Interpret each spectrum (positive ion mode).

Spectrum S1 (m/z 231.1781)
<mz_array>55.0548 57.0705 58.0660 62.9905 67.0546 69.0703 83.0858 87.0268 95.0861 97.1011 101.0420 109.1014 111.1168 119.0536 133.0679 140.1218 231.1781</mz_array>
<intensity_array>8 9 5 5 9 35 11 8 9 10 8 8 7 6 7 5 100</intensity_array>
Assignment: Tentative composition C13H27OS+. The call may need more than this one scan. Confidence 0.84. Retention 345 s.
Peak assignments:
- 55.0548 C4H7+
- 57.0705 C4H9+
- 62.9905 CH3OS+
- 67.0546 C5H7+
- 69.0703 C5H9+
- 83.0858 C6H11+
- 87.0268 C4H7S+
- 95.0861 C7H11+
- 97.1011 C7H13+
- 101.0420 C5H9S+
- 109.1014 C8H13+
- 111.1168 C8H15+
- 119.0536 C5H11OS+
- 133.0679 C6H13OS+
- 231.1781 precursor

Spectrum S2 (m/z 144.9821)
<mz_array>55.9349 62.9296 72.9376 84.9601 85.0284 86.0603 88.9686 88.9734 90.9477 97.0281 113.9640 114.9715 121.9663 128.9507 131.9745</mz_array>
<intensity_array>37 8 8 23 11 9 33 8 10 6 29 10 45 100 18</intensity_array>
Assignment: Reads as inorganic or metal-containing ion. Confidence 0.80. Retention 22 s.

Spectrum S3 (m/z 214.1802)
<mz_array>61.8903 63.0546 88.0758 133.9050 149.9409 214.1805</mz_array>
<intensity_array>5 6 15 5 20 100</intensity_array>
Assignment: Tentative composition C12H24NO2+. Retention 232 s.

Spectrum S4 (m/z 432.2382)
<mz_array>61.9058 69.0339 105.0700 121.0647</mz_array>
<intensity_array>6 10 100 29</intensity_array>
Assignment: Tentative composition C24H34NO6+. Confidence 0.85. Retention 64 s.
Peak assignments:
- 69.0339 C4H5O+
- 105.0700 C8H9+
- 121.0647 C8H9O+

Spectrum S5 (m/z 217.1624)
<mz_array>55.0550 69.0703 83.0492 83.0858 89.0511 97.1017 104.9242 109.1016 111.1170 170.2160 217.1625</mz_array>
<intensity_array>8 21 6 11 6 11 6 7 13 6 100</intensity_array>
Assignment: Ion C12H25OS+, likely [M+H]+ of C12H24OS; structure open. This scan alone may not settle the call. Confidence 0.87. Retention 308 s.
Peak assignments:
- 55.0550 C4H7+
- 69.0703 C5H9+
- 83.0492 C5H7O+
- 83.0858 C6H11+
- 97.1017 C7H13+
- 109.1016 C8H13+
- 111.1170 C8H15+
- 217.1625 precursor

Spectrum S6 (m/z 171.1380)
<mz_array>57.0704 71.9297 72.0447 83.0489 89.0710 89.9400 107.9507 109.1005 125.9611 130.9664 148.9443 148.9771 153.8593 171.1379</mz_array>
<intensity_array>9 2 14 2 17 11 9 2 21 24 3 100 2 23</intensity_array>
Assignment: Ion formula C10H19O2+; adduct and structure open. This scan alone may not settle the call. Much of the strong signal is not assigned to this ion. Retention 231 s.

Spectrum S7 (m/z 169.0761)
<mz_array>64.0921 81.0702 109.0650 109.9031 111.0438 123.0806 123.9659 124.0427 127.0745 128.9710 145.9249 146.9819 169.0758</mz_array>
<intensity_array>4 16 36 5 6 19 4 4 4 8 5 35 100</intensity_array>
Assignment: No confident formula. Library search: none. Retention 172 s.

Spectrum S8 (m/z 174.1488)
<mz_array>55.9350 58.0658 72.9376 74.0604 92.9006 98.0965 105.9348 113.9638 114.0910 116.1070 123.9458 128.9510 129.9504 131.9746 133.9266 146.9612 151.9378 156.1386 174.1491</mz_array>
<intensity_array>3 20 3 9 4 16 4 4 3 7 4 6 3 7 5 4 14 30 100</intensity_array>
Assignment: Ion C9H20NO2+, likely [M+H]+ of C9H19NO2; structure open. Confidence 0.85. Retention 18 s.
Peak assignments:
- 58.0658 C3H8N+
- 74.0604 C3H8NO+
- 98.0965 C6H12N+
- 114.0910 C6H12NO+
- 116.1070 C6H14NO+
- 156.1386 C9H18NO+
- 174.1491 precursor

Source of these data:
Acquired on: Q Exactive
Preparation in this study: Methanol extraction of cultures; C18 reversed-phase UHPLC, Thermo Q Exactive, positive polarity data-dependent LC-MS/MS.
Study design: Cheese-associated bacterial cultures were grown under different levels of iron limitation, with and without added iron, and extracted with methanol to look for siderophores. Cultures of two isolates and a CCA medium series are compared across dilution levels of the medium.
Run type: medium control
Project: Cheese culture extracts 20190516
